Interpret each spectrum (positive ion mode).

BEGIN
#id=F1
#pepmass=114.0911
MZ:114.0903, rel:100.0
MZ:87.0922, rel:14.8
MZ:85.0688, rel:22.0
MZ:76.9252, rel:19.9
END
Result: Ion formula probably C6H12NO+. RT = 269 s

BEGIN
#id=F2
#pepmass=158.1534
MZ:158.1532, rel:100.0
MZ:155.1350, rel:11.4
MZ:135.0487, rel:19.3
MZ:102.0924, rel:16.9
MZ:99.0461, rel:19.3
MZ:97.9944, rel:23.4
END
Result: Ion formula probably C9H20NO+. This scan alone may not settle the call. RT = 271 s

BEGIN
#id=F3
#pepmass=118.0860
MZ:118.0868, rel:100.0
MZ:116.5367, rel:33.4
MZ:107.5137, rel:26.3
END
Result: Ion formula probably C5H12NO2+. This scan alone may not settle the call. RT = 278 s

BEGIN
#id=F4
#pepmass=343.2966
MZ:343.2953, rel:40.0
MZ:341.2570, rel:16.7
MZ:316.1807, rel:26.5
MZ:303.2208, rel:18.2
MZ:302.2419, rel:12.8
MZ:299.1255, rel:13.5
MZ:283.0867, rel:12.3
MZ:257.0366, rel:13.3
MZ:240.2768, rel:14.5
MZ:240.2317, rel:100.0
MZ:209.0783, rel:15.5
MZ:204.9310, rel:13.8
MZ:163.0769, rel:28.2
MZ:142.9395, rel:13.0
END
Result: Ion formula probably C19H39N2O3+. Much of the strong signal is not assigned to this ion. RT = 289 s

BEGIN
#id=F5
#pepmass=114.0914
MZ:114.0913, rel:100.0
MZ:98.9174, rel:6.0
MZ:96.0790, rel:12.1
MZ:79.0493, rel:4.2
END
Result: Ion formula C6H12NO+; adduct and structure open. This scan alone may not settle the call. RT = 320 s

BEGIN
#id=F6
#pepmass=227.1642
MZ:227.1630, rel:35.8, annotation:C13H23O3+ precursor
MZ:210.1555, rel:16.0
MZ:209.1532, rel:100.0, annotation:C13H21O2+
MZ:177.1264, rel:34.3, annotation:C12H17O+
MZ:159.1182, rel:9.5
MZ:153.1266, rel:78.6, annotation:C10H17O+
MZ:153.0898, rel:13.5, annotation:C9H13O2+
MZ:151.1099, rel:26.1
MZ:150.1348, rel:12.9
MZ:149.1323, rel:42.6, annotation:C11H17+
MZ:139.0763, rel:12.2, annotation:C8H11O2+
MZ:135.1157, rel:55.1, annotation:C10H15+
MZ:133.1009, rel:18.9, annotation:C10H13+
MZ:93.0691, rel:22.3, annotation:C7H9+
END
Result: [M+H]+ of C13H22O3; a weak lead is Methyl dihydrojasmonate, CCCCCC1C(=O)CCC1CC(=O)OC or something close to it. (p = 0.65). RT = 322 s

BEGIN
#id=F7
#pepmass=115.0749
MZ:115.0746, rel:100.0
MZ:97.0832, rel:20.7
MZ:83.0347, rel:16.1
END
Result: Ion formula C6H11O2+; adduct and structure open. Possibly formed in the source. RT = 325 s

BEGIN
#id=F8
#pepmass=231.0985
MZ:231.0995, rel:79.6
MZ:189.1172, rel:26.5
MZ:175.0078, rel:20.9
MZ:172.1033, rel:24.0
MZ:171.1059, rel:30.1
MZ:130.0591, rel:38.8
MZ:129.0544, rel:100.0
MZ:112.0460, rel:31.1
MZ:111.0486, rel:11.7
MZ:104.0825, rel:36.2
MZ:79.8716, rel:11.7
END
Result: Ion formula C12H16NaO3+; adduct and structure open. This ion alone may not settle the call. RT = 327 s

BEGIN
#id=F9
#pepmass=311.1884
MZ:179.0227, rel:8.2
MZ:170.2030, rel:9.3
MZ:169.1932, rel:12.8
MZ:161.0071, rel:6.9
MZ:143.0028, rel:13.2
MZ:127.1509, rel:10.9
MZ:114.1371, rel:7.8
MZ:113.1310, rel:41.0, annotation:C8H17+
MZ:111.1190, rel:8.1
MZ:100.1200, rel:18.4
MZ:99.1159, rel:57.5, annotation:C7H15+
MZ:97.1028, rel:6.9
MZ:85.1010, rel:100.0, annotation:C6H13+
MZ:83.0818, rel:7.1
END
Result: [M+H]+ of C14H30O5S; a weak lead is C12-ae1s (tentative), CCCCCCCCCCCCOCCOS(=O)(=O)O or something close to it. Class: Organic sulfuric acids and derivatives. This ion alone may not settle the call. (p = 0.56). RT = 335 s

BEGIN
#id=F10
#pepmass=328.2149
MZ:311.1960, rel:6.9
MZ:250.2795, rel:10.5
MZ:248.2577, rel:49.9
MZ:233.2349, rel:7.2
MZ:232.2311, rel:14.1
MZ:231.2317, rel:100.0, annotation:C14H31O2+
MZ:230.7912, rel:6.9
MZ:217.1926, rel:8.2
MZ:170.1242, rel:10.4
MZ:169.1951, rel:49.7, annotation:C12H25+
MZ:127.1462, rel:7.7
MZ:108.0771, rel:7.5
MZ:99.1176, rel:7.0, annotation:C7H15+
MZ:85.0993, rel:7.2
END
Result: [M+NH4]+ of C14H30O5S; a weak lead is C12-ae1s (tentative), CCCCCCCCCCCCOCCOS(=O)(=O)O or something close to it. This ion alone may not settle the call. (p = 0.51). RT = 335 s

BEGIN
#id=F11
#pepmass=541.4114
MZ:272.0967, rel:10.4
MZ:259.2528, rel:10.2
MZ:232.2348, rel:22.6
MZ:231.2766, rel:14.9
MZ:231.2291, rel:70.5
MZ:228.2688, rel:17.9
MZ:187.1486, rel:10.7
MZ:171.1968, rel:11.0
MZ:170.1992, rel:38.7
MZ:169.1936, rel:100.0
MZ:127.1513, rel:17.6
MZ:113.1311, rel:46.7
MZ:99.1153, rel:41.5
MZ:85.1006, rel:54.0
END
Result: Low-mass fragments fit 169.1936 C12H25+, 113.1311 C8H17+, 85.1006 C6H13+. RT = 335 s

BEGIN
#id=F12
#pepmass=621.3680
MZ:313.1862, rel:4.5, annotation:C13H29O8+
MZ:312.1940, rel:9.5
MZ:312.1225, rel:3.9
MZ:311.1891, rel:41.6, annotation:C14H31O5S+
MZ:232.2361, rel:6.4
MZ:231.2315, rel:26.0, annotation:C14H31O2+
MZ:170.1960, rel:10.6
MZ:169.1940, rel:100.0, annotation:C12H25+
MZ:143.0002, rel:18.9, annotation:C2H7O5S+
MZ:128.1480, rel:4.0
MZ:127.1498, rel:9.6
MZ:113.1319, rel:28.9, annotation:C8H17+
MZ:99.1166, rel:32.4, annotation:C7H15+
MZ:85.1015, rel:18.7, annotation:C6H13+
END
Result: Ion formula probably C28H61O10S2+. Class: Organic sulfuric acids and derivatives. (p = 0.77). RT = 335 s.
Possible structures for C14H30O5S [2M+H]+ (probability): 11% C12-ae1s (tentative), CCCCCCCCCCCCOCCOS(=O)(=O)O | 89% none of these

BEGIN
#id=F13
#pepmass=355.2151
MZ:276.2614, rel:4.0
MZ:275.2583, rel:14.5, annotation:C16H35O3+
MZ:187.0274, rel:18.1, annotation:C4H11O6S+
MZ:169.1954, rel:2.0
MZ:108.0730, rel:5.1
MZ:107.0709, rel:100.0, annotation:C4H11O3+
MZ:99.1162, rel:4.2, annotation:C7H15+
MZ:89.0592, rel:9.3, annotation:C4H9O2+
MZ:85.0996, rel:4.1
END
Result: [M+H]+ of C16H34O6S; probably 2-(2-dodecoxyethoxy)ethyl hydrogen sulfate, CCCCCCCCCCCCOCCOCCOS(=O)(=O)O or a near isomer. Class: Organic sulfuric acids and derivatives. (p = 0.76). RT = 339 s.
Possible structures for C16H34O6S [M+H]+ (probability): 76% 2-(2-dodecoxyethoxy)ethyl hydrogen sulfate, CCCCCCCCCCCCOCCOCCOS(=O)(=O)O | 24% none of these

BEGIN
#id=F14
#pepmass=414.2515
MZ:357.2101, rel:3.8
MZ:356.2171, rel:6.2
MZ:355.2147, rel:40.3, annotation:C16H35O6S+
MZ:277.2663, rel:3.0
MZ:276.2610, rel:9.0
MZ:275.2574, rel:45.7, annotation:C16H35O3+
MZ:205.0356, rel:7.4
MZ:189.0250, rel:6.8
MZ:187.0271, rel:40.9, annotation:C4H11O6S+
MZ:169.1935, rel:3.0
MZ:108.0725, rel:6.1
MZ:107.0699, rel:100.0, annotation:C4H11O3+
MZ:103.0477, rel:4.2
MZ:89.0586, rel:4.6, annotation:C4H9O2+
END
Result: Likely formula C18H36O7S ([M+NH4]+, ion C18H40NO7S+). (p = 0.88). RT = 339 s.
Possible structures for C18H36O7S [M+NH4]+ (probability): 16% CCCCCCCCCCCCOCCOCCOS(=O)(=O)OC(C)=O (in silico) | 84% none of these

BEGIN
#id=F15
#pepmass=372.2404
MZ:356.2204, rel:7.2
MZ:355.2143, rel:23.5, annotation:C16H35O6S+
MZ:318.8989, rel:5.7
MZ:292.2809, rel:10.1
MZ:278.2703, rel:7.0
MZ:276.2638, rel:6.3
MZ:275.2585, rel:95.7, annotation:C16H35O3+
MZ:253.2141, rel:8.8
MZ:207.0506, rel:5.8
MZ:187.0259, rel:36.0, annotation:C4H11O6S+
MZ:169.1946, rel:7.6, annotation:C12H25+
MZ:107.0701, rel:100.0, annotation:C4H11O3+
MZ:99.1152, rel:10.8
MZ:89.0582, rel:10.4, annotation:C4H9O2+
END
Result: [M+NH4]+ of C16H34O6S; a weak lead is 2-(2-dodecoxyethoxy)ethyl hydrogen sulfate, CCCCCCCCCCCCOCCOCCOS(=O)(=O)O or something close to it. Class: Organic sulfuric acids and derivatives. This scan alone may not settle the call. (p = 0.61). RT = 339 s.
Possible structures for C16H34O6S [M+NH4]+ (probability): 61% 2-(2-dodecoxyethoxy)ethyl hydrogen sulfate, CCCCCCCCCCCCOCCOCCOS(=O)(=O)O | 39% none of these

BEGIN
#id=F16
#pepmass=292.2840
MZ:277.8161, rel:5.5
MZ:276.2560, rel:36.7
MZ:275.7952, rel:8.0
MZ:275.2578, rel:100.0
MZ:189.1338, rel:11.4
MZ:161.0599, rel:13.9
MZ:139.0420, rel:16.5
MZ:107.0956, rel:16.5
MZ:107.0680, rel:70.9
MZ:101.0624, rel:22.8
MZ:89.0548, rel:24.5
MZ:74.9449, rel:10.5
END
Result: Ion formula probably C16H38NO3+. This scan alone may not settle the call. Much of the strong signal is not assigned to this ion. RT = 340 s

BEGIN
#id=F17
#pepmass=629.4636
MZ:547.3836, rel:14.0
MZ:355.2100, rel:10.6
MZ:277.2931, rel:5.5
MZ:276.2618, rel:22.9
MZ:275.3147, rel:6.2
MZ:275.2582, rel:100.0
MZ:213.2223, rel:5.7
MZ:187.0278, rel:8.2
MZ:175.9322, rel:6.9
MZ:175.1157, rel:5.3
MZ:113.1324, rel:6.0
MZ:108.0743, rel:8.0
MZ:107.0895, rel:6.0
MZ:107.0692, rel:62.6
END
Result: Low-mass fragments fit 113.1324 C8H17+, 107.0692 C4H11O3+. RT = 347 s

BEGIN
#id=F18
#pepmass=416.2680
MZ:337.3146, rel:2.0
MZ:336.3117, rel:8.9
MZ:321.2878, rel:2.5
MZ:320.2874, rel:19.5
MZ:319.2846, rel:100.0, annotation:C18H39O4+
MZ:152.0986, rel:2.3
MZ:151.0962, rel:20.5, annotation:C6H15O4+
MZ:134.0879, rel:2.1
MZ:133.0851, rel:6.8, annotation:C6H13O3+
MZ:89.0584, rel:4.8, annotation:C4H9O2+
END
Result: [M+NH4]+ of C18H38O7S; a weak lead is 2-[2-(2-dodecoxyethoxy)ethoxy]ethyl hydrogen sulfate, CCCCCCCCCCCCOCCOCCOCCOS(=O)(=O)O or something close to it. (p = 0.64). RT = 351 s.
Possible structures for C18H38O7S [M+NH4]+ (probability): 64% 2-[2-(2-dodecoxyethoxy)ethoxy]ethyl hydrogen sulfate, CCCCCCCCCCCCOCCOCCOCCOS(=O)(=O)O | 36% none of these

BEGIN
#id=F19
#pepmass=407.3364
MZ:407.3372, rel:100.0, annotation:C22H47O6+ precursor
MZ:369.1736, rel:17.2
MZ:351.1884, rel:11.7
MZ:257.2408, rel:17.2
MZ:239.1510, rel:47.8
MZ:213.2199, rel:24.0, annotation:C14H29O+
MZ:195.1576, rel:12.2
MZ:177.1112, rel:19.2
MZ:169.1972, rel:18.8
MZ:133.0850, rel:48.6
MZ:113.8566, rel:13.5
MZ:99.1161, rel:20.3, annotation:C7H15+
MZ:89.0596, rel:63.1
MZ:85.1020, rel:12.7, annotation:C6H13+
END
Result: [M+H]+ of C22H46O6; a weak lead is Laureth-5, CCCCCCCCCCCCOCCOCCOCCOCCOCCO or something close to it. Class: Organooxygen compounds. (p = 0.57). RT = 361 s.
Possible structures for C22H46O6 [M+H]+ (probability): 21% Laureth-5, CCCCCCCCCCCCOCCOCCOCCOCCOCCO | 11% CCCCCCCC(C)CCCOCCOCCOCCOCCOCCO | 4% CCCCCCC(C)CCCCOCCOCCOCCOCCOCCO | 4% CCCC(C)CCCCCCCOCCOCCOCCOCCOCCO | 60% none of these

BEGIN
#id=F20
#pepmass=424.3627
MZ:408.3405, rel:23.5
MZ:407.3352, rel:100.0, annotation:C22H47O6+
MZ:284.1935, rel:20.3
MZ:283.1739, rel:27.6
MZ:273.2421, rel:17.2
MZ:239.1492, rel:61.9, annotation:C10H23O6+
MZ:221.1347, rel:32.6
MZ:211.2051, rel:22.7, annotation:C14H27O+
MZ:177.1135, rel:30.2
MZ:134.1031, rel:19.8
MZ:133.0857, rel:87.2
MZ:131.0677, rel:21.2
MZ:89.0613, rel:52.9
MZ:87.0458, rel:17.7
END
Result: [M+NH4]+ of C22H46O6; a weak lead is Laureth-5, CCCCCCCCCCCCOCCOCCOCCOCCOCCO or something close to it. Class: Organooxygen compounds. (p = 0.63). RT = 368 s.
Possible structures for C22H46O6 [M+NH4]+ (probability): 63% Laureth-5, CCCCCCCCCCCCOCCOCCOCCOCCOCCO | 37% none of these

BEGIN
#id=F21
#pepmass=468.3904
MZ:468.3890, rel:51.9, annotation:C24H54NO7+ precursor
MZ:453.3574, rel:12.2
MZ:452.3654, rel:27.3
MZ:451.3630, rel:100.0, annotation:C24H51O7+
MZ:364.3268, rel:7.0
MZ:301.2706, rel:11.2
MZ:283.1753, rel:10.1, annotation:C12H27O7+
MZ:257.2433, rel:6.9
MZ:221.1354, rel:7.3
MZ:177.1120, rel:9.9
MZ:134.0903, rel:14.1
MZ:133.0842, rel:27.3
MZ:99.1182, rel:7.4, annotation:C7H15+
MZ:89.0594, rel:27.4
END
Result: Ion formula probably C24H54NO7+. This ion alone may not settle the call. (p = 0.88). RT = 371 s

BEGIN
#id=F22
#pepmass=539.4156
MZ:539.4140, rel:100.0, annotation:C28H59O9+ precursor
MZ:496.3872, rel:18.0
MZ:495.3847, rel:18.8, annotation:C26H55O8+
MZ:371.2273, rel:26.3, annotation:C16H35O9+
MZ:301.2721, rel:40.8, annotation:C18H37O3+
MZ:257.2457, rel:29.8, annotation:C16H33O2+
MZ:221.1383, rel:16.0, annotation:C10H21O5+
MZ:213.2223, rel:23.7, annotation:C14H29O+
MZ:177.1118, rel:30.5, annotation:C8H17O4+
MZ:169.1994, rel:14.5
MZ:135.1043, rel:12.8
MZ:133.0852, rel:69.0, annotation:C6H13O3+
MZ:113.1326, rel:15.7, annotation:C8H17+
MZ:89.0592, rel:56.2, annotation:C4H9O2+
END
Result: [M+H]+ of C28H58O9; a weak lead is Octaethylene glycol monododecyl ether, CCCCCCCCCCCCOCCOCCOCCOCCOCCOCCOCCOCCO or something close to it. Class: Organooxygen compounds. (p = 0.51). RT = 377 s.
Possible structures for C28H58O9 [M+H]+ (probability): 29% Octaethylene glycol monododecyl ether, CCCCCCCCCCCCOCCOCCOCCOCCOCCOCCOCCOCCO | 71% none of these

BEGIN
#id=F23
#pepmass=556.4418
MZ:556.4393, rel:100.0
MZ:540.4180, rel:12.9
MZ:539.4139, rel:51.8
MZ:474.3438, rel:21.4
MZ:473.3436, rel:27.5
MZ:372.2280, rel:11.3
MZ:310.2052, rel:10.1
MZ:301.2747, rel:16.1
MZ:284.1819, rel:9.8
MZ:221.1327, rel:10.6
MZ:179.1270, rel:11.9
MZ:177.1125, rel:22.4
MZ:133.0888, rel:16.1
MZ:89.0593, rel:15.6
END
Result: Ion formula probably C28H62NO9+. RT = 377 s

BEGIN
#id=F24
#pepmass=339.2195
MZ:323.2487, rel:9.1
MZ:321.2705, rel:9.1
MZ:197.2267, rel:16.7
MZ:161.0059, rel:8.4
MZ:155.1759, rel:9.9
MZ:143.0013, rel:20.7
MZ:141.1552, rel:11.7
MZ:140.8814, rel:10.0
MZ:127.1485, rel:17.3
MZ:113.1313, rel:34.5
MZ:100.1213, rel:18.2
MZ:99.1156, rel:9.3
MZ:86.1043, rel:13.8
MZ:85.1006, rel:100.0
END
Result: Low-mass fragments fit 127.1485 C9H19+, 113.1313 C8H17+, 99.1156 C7H15+, 85.1006 C6H13+. RT = 387 s

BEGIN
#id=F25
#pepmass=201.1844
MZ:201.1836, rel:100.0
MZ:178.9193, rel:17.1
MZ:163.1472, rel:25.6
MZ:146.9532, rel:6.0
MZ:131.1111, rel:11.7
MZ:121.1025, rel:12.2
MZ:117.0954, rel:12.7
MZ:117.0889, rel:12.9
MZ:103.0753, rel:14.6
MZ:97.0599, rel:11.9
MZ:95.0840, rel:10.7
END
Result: Ion formula probably C12H25O2+. RT = 391 s

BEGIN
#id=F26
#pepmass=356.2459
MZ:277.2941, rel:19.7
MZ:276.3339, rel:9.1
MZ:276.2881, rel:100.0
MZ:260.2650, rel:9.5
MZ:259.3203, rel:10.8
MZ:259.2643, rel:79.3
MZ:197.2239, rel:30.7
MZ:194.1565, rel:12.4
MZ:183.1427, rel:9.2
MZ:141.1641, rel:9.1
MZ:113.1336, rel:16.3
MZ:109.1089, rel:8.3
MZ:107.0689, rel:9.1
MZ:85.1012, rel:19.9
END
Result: Neutral losses: SO3 to 276.2881. Low-mass fragments fit 141.1641 C10H21+, 113.1336 C8H17+, 107.0689 C4H11O3+, 85.1012 C6H13+. RT = 391 s

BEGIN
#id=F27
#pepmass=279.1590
MZ:261.1099, rel:16.0
MZ:234.8472, rel:5.6
MZ:234.1378, rel:13.4
MZ:205.0868, rel:25.8, annotation:C12H13O3+
MZ:165.1414, rel:18.3
MZ:164.8962, rel:11.1
MZ:155.1795, rel:8.8
MZ:151.0493, rel:18.3
MZ:150.0214, rel:11.8
MZ:149.9323, rel:9.1
MZ:149.0228, rel:100.0, annotation:C8H5O3+
END
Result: [M+H]+ of C16H22O4; a weak lead is Dibutyl phthalate, CCCCOC(=O)c1ccccc1C(=O)OCCCC or something close to it. Class: Benzene and substituted derivatives. (p = 0.65). RT = 393 s.
Possible structures for C16H22O4 [M+H]+ (probability): 47% Dibutyl phthalate, CCCCOC(=O)c1ccccc1C(=O)OCCCC | 9% Butyl isobutyl phthalate, CCCCOC(=O)c1ccccc1C(=O)OCC(C)C | 3% Diisobutyl phthalate, CC(C)COC(=O)c1ccccc1C(=O)OCC(C)C | 41% none of these

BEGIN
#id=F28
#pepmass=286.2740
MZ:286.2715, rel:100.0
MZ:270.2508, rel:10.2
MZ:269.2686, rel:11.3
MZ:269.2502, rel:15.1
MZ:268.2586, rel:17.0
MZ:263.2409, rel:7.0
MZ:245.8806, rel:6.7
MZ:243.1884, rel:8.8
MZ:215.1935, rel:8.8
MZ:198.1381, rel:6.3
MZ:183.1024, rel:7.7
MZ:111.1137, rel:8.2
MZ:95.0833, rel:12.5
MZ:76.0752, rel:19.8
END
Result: Likely formula C17H35NO2 ([M+H]+, ion C17H36NO2+). RT = 394 s

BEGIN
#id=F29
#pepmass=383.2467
MZ:303.2901, rel:12.6, annotation:C18H39O3+
MZ:187.0280, rel:14.2, annotation:C4H11O6S+
MZ:108.0737, rel:6.2
MZ:107.0706, rel:100.0, annotation:C4H11O3+
MZ:99.1161, rel:2.8
MZ:89.0588, rel:6.9, annotation:C4H9O2+
MZ:85.1007, rel:4.6, annotation:C6H13+
END
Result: [M+H]+ of C18H38O6S; probably 2-(2-tetradecoxyethoxy)ethyl hydrogen sulfate, CCCCCCCCCCCCCCOCCOCCOS(=O)(=O)O or a near isomer. Class: Organic sulfuric acids and derivatives. (p = 0.75). RT = 396 s.
Possible structures for C18H38O6S [M+H]+ (probability): 75% 2-(2-tetradecoxyethoxy)ethyl hydrogen sulfate, CCCCCCCCCCCCCCOCCOCCOS(=O)(=O)O | 25% none of these

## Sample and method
Source given for the study: Homo sapiens
Instrument: maXis
Sample metadata: method: UPLC-Q-TOF maXis positive mode; material: personal beauty product
Data set: Personal Beauty products used during T0 and T7-T9
